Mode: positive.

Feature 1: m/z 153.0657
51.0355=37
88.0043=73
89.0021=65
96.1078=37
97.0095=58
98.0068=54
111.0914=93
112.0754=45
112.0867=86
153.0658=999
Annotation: The ion is C7H9N2O2+. A better scan would help confirm this. tR 10.7 min.

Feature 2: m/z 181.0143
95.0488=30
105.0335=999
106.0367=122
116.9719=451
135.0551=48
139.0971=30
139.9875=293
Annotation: Likely inorganic or metal-containing ion. (p = 0.80). tR 9.9 min.

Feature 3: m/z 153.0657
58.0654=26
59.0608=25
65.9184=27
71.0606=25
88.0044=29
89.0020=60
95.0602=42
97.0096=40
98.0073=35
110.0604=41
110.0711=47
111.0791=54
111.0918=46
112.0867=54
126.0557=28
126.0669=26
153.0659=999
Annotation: Tentative composition C7H9N2O2+. A better scan would help confirm this. tR 10.2 min.

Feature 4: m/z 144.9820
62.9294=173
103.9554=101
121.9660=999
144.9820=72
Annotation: Likely inorganic or metal-containing ion. (p = 0.80). tR 10.6 min.

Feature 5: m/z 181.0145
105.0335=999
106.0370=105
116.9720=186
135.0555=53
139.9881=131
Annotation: Likely inorganic or metal-containing ion. (p = 0.80). tR 10.4 min.

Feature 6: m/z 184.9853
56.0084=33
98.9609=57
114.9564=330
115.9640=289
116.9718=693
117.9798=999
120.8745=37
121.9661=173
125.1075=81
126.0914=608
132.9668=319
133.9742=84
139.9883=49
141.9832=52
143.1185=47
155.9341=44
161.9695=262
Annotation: Likely inorganic or metal-containing ion. (p = 0.80). tR 10.3 min.

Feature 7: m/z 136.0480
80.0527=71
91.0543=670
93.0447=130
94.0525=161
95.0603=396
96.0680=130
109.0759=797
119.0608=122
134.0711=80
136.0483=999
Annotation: Unknown. tR 9.9 min.

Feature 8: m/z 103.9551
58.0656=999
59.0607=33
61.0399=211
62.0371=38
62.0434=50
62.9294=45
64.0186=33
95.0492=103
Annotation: No annotation. tR 9.9 min.

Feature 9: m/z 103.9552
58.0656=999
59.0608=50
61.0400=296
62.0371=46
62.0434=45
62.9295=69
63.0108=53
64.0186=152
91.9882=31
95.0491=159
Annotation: Unassigned. tR 10.5 min.

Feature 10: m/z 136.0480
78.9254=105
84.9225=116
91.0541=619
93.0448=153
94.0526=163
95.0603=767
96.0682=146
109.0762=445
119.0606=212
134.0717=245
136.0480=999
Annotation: The ion is C4H7N3NaO+. This ion alone may not settle the call. tR 10.4 min.

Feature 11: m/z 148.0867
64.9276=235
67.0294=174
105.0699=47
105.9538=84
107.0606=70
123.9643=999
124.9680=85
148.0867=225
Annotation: Tentative composition C8H10N3+. Some main peaks are unassigned, so the spectrum may be mixed. tR 10.2 min.

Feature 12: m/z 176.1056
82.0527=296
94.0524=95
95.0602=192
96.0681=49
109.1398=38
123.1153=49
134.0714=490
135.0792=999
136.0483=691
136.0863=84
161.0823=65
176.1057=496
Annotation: By mass alone: 136.0863 C7H10N3+, 134.0714 C7H8N3+. tR 10.4 min.

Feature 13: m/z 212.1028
54.9552=31
70.0656=35 C4H8N+
147.8374=44
166.8634=42
194.0923=271 C9H12N3O2+ (H2O lost)
212.1027=999 precursor
Annotation: Ion C9H14N3O3+, likely [M+H]+ of C9H13N3O3; structure open. (p = 0.88). tR 10.4 min.

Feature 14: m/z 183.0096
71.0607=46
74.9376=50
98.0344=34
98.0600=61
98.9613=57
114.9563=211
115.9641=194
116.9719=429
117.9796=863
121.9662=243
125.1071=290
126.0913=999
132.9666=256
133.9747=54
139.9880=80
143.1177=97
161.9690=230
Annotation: Likely inorganic or metal-containing ion. (p = 0.80). tR 10.9 min.

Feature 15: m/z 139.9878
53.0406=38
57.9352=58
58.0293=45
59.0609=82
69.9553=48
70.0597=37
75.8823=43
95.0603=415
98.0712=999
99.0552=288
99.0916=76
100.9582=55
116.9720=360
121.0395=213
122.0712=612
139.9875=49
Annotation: Not annotated. tR 10.3 min.

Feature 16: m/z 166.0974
59.0609=53 C2H7N2+
83.0603=270 C4H7N2+ (C4H5NO lost)
107.0602=35
120.0806=72
122.0713=572 C6H8N3+ (C2H4O lost)
123.0751=46
124.0869=999 C6H10N3+ (C2H2O lost)
124.9281=32
125.0721=96
125.0821=605
133.1381=32
148.0870=144 C8H10N3+ (H2O lost)
149.0819=46
166.0972=400 precursor
Annotation: Ion C8H12N3O+, likely [M+H]+ of C8H11N3O; structure open. (p = 0.87). tR 9.9 min.
Candidates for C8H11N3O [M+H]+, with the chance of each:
5% N-[(2-methylpyrimidin-4-yl)methyl]acetamide, CC(=O)NCc1ccnc(C)n1
5% CC(=O)Cc1cnc(C)nc1N (in silico)
3% Cc1ncc(CCC=O)c(N)n1 (in silico)
87% none of these

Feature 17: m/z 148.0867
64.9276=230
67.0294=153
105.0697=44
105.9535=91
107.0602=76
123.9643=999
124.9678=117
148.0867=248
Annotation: Tentative composition C8H10N3+. Some main peaks are unassigned, so the spectrum may be mixed. tR 10.7 min.

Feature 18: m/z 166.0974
83.0605=249 C4H7N2+ (C4H5NO lost)
95.0604=94 C5H7N2+ (C3H5NO lost)
107.0606=79 C6H7N2+ (C2H5NO lost)
120.0808=105
122.0712=970 C6H8N3+ (C2H4O lost)
123.0746=133
124.0869=999 C6H10N3+ (C2H2O lost)
125.0823=448
125.0902=71
138.1026=41 C7H12N3+ (CO lost)
148.0865=210 C8H10N3+ (H2O lost)
166.0972=484 precursor
Annotation: Ion C8H12N3O+, likely [M+H]+ of C8H11N3O; structure open. (p = 0.89). tR 10.4 min.
Candidates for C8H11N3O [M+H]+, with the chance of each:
5% N-[(2-methylpyrimidin-4-yl)methyl]acetamide, CC(=O)NCc1ccnc(C)n1
5% CC(=O)Cc1cnc(C)nc1N (in silico)
3% Cc1ncc(CCC=O)c(N)n1 (in silico)
87% none of these

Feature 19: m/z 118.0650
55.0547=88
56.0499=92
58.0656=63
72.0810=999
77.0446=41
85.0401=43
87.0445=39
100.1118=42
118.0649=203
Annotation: The ion is C8H8N+. A better scan would help confirm this. Some main peaks are unassigned, so the spectrum may be mixed. tR 10.7 min.

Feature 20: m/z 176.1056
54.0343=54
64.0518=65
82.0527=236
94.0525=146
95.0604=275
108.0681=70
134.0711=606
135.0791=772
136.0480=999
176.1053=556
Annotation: By mass alone: 134.0711 C7H8N3+, 54.0343 C3H4N+. tR 9.9 min.

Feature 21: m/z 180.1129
95.0492=34
105.0335=999 C7H5O+ (C2H9N3 lost)
116.9720=212
138.1025=32
139.9876=79
180.1124=134 precursor
Annotation: Ion C9H14N3O+, likely [M+H]+ of C9H13N3O; structure open. (p = 0.84). tR 10.6 min.

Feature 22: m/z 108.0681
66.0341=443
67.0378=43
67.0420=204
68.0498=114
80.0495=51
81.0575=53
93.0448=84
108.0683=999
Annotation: Losses from the precursor: HCN to 81.0575. By mass alone: 93.0448 C5H5N2+, 80.0495 C5H6N+, 68.0498 C4H6N+, 66.0341 C4H4N+. tR 10.3 min.

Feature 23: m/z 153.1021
59.0608=133 C2H7N2+ (C6H6O lost)
70.0658=147 C4H8N+ (C4H5NO lost)
83.0602=110 C4H7N2+ (C4H6O lost)
88.0044=193
89.0019=156
94.0651=172 C6H8N+ (C2H5NO lost)
95.0604=174 C5H7N2+ (C3H6O lost)
110.0711=157
111.0920=206 C6H11N2+ (C2H2O lost)
112.0871=235
133.1437=119
153.1028=999 precursor
Annotation: Ion C8H13N2O+, likely [M+H]+ of C8H12N2O; structure open. A better scan would help confirm this. (p = 0.86). tR 10.6 min.
Candidates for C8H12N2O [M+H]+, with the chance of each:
9% 4-[(E)-but-2-en-2-yl]-6-methyl-2H-1,3,5-oxadiazine, CC=C(C)C1=NCOC(C)=N1
3% 1-(5-propyl-1H-imidazol-4-yl)ethanone, CCCc1[nH]cnc1C(C)=O
88% none of these

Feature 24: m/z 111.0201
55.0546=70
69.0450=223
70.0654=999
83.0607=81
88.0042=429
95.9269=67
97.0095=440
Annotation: No annotation. tR 10.2 min.

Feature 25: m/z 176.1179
50.0739=35
82.0525=248
95.0605=103 C5H7N2+ (C5H7N lost)
108.0682=66
134.0713=245 C7H8N3+ (C3H6 lost)
135.0790=479 C7H9N3+•
135.0899=62
136.0482=999
176.1183=832 precursor
Annotation: Tentative composition C10H14N3+. (p = 0.83). tR 10.5 min.

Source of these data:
Organism or sample type: Homo sapiens
Instrument: Q Exactive
Method: C18 RP-UHPLC, positive mode, Q Exactive
Material: urine
Study: IIN - Seed Urine Data
